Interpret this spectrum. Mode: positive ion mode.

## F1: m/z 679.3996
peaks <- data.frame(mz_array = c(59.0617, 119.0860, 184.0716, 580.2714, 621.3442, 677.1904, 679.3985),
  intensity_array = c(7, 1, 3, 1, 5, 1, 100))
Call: By mass alone: 119.0860 C9H11+, 59.0617 C2H7N2+. No formula scored well. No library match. RT 5.4 min.

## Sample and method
Organism or sample type: Ovis aries
Study design: Pregnant sheep were exposed to three doses of bisphenol A (BPA) during gestation, and plasma lipid profiles were compared with untreated controls. The aim is to test whether gestational BPA exposure alters circulating free fatty acids and causes dyslipidemia.
Dose: none
Material: plasma
Treatment: untreated control
Study: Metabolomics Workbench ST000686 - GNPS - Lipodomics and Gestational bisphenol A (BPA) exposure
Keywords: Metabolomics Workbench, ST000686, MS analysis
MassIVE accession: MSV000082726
